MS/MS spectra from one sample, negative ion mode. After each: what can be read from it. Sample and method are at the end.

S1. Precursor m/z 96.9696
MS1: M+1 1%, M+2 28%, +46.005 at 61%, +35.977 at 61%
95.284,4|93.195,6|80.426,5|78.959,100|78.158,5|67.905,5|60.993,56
Best ion formula, uncertain: CH2ClO3-. This scan alone may not settle the call. (p = 0.83). Retention time: 551 s. Energy setting: 35.
Ranked candidates: chloromethanetriol, OC(O)(O)Cl as [M-H]- (0.25); Carbonic acid, O=C(O)O as [M+Cl]- (0.06); other (0.69)
Peaks: 60.993: CHO3- (HCl lost); 78.959: CClO2- (H2O lost)

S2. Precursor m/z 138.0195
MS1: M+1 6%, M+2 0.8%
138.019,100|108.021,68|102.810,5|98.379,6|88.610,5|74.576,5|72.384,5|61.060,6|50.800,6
Composition C6H4NO3-; not identified further. This scan alone may not settle the call. Retention time: 551 s. Energy setting: 35.

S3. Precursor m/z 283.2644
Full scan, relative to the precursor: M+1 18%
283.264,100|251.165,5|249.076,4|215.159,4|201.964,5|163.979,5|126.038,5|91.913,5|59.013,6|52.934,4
Composition C18H35O2-; not identified further. Retention time: 551 s. Energy setting: 35.

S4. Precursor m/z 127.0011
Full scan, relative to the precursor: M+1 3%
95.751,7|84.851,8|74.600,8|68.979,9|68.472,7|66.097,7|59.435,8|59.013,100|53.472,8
Likely formula C3H6O4 ([M+Na-2H]-, ion C3H4NaO4-). This ion alone may not settle the call. (p = 0.75). Retention time: 551 s. Energy setting: 35.
Peaks: 59.013: C2H3O2- (CHNaO2 lost)

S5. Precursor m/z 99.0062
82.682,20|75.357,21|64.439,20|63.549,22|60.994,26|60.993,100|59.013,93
Likely salt cluster ion: C2H4O3Na-. This scan alone may not settle the call. (p = 0.95) The spectrum may be mixed. Retention time: 552 s. Energy setting: 35.

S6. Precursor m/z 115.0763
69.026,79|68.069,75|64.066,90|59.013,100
Best ion formula, uncertain: C6H11O2-. Much of the strong signal is not assigned to this ion. The spectrum may be mixed. Retention time: 552 s. Energy setting: 35.

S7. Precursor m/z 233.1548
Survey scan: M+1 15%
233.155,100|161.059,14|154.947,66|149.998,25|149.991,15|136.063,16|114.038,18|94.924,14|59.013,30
Best ion formula, uncertain: C15H21O2-. This scan alone may not settle the call. Much of the strong signal is not assigned to this ion. Retention time: 552 s. Energy setting: 35.

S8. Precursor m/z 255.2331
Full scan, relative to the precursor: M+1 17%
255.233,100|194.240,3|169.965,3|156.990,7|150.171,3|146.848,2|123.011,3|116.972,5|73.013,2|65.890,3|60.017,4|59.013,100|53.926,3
Likely formula C16H32O2 ([M-H]-, ion C16H31O2-). This scan alone may not settle the call. (p = 0.80). Retention time: 553 s. Energy setting: 35.
Ranked candidates for C16H32O2 [M-H]-: Tetradecyl acetate, CCCCCCCCCCCCCCOC(C)=O (0.11); tetradecan-2-yl acetate, CCCCCCCCCCCCC(C)OC(C)=O (0.03); other (0.86)
Peaks: 59.013: C2H3O2-; 255.233: C16H31O2- (precursor)

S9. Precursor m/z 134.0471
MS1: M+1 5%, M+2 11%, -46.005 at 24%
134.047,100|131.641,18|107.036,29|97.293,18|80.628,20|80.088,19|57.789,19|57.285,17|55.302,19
Composition C5H4N5-; not identified further. This scan alone may not settle the call. Much of the strong signal is not assigned to this ion. Retention time: 553 s. Energy setting: 35.

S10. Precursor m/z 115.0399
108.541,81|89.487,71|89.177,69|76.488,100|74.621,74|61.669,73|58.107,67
Composition C5H7O3-; not identified further. This scan alone may not settle the call. Much of the strong signal is not assigned to this ion. The spectrum may be mixed. Retention time: 554 s. Energy setting: 35.

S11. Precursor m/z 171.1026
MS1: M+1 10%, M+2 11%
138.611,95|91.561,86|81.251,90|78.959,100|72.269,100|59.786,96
Best ion formula, uncertain: C9H15O3-. This scan alone may not settle the call. Much of the strong signal is not assigned to this ion. Retention time: 554 s. Energy setting: 35.

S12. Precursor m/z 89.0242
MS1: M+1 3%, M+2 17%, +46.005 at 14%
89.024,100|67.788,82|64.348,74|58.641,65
Composition C3H5O3-; not identified further. This scan alone may not settle the call. Much of the strong signal is not assigned to this ion. Retention time: 555 s. Energy setting: 35.

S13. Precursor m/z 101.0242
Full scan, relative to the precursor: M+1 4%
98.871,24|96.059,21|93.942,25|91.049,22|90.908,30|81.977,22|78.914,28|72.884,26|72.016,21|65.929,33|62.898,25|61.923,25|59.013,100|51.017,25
Composition C4H5O3-; not identified further. This scan alone may not settle the call. Much of the strong signal is not assigned to this ion. Retention time: 555 s. Energy setting: 35.

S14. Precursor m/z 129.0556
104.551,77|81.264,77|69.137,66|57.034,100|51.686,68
Composition C6H9O3-; not identified further. This scan alone may not settle the call. Much of the strong signal is not assigned to this ion. Retention time: 555 s. Energy setting: 35.

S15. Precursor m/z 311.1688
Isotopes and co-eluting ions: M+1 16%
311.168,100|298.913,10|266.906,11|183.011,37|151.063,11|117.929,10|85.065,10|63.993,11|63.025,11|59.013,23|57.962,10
Best ion formula, uncertain: C17H27O3S-. This scan alone may not settle the call. Retention time: 556 s. Energy setting: 35.

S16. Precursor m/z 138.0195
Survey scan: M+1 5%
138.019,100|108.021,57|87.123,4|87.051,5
Likely formula C6H5NO3 ([M-H]-, ion C6H4NO3-). Retention time: 556 s. Energy setting: 35.

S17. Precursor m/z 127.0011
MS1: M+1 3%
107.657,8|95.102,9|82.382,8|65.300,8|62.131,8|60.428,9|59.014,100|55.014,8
Best ion formula, uncertain: C3H4NaO4-. This ion alone may not settle the call. (p = 0.78). Retention time: 557 s. Energy setting: 35.
Peaks: 59.014: C2H3O2- (CHNaO2 lost)

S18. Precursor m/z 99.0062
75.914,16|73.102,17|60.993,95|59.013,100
Likely salt cluster ion: C2H4O3Na-. This scan alone may not settle the call. (p = 0.95) The spectrum may be mixed. Retention time: 557 s. Energy setting: 35.

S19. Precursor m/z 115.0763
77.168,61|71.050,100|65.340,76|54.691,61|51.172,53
Composition C6H11O2-; not identified further. This scan alone may not settle the call. Much of the strong signal is not assigned to this ion. The spectrum may be mixed. Retention time: 557 s. Energy setting: 35.

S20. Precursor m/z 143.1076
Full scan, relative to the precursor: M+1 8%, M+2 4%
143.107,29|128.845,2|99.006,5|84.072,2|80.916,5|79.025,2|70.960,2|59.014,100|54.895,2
Likely formula C8H16O2 ([M-H]-, ion C8H15O2-). (p = 0.79). Retention time: 558 s. Energy setting: 35.
Ranked candidates for C8H16O2 [M-H]-: octanoate, CCCCCCCC(=O)O (0.33); Hexyl acetate, CCCCCCOC(C)=O (0.04); other (0.63)
Peaks: 59.014: C2H3O2- (C6H12 lost); 143.107: C8H15O2- (precursor)

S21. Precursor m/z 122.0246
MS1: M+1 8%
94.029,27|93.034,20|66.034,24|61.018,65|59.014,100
Likely formula C6H5NO2 ([M-H]-, ion C6H4NO2-). Retention time: 558 s. Energy setting: 35.

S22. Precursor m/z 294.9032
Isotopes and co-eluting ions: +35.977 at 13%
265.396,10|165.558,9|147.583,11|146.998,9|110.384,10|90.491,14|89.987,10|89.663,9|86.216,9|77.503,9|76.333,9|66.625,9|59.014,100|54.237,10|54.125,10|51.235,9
Likely salt cluster ion: C4H6O8ClK2-. This scan alone may not settle the call. (p = 0.95). Retention time: 559 s. Energy setting: 35.

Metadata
Organism: Vibrio cholerae
Acquired on: Thermo Fusion Orbitrap
Strain: N16961 background
Material: bacterial cells
Method: hilic neg
Run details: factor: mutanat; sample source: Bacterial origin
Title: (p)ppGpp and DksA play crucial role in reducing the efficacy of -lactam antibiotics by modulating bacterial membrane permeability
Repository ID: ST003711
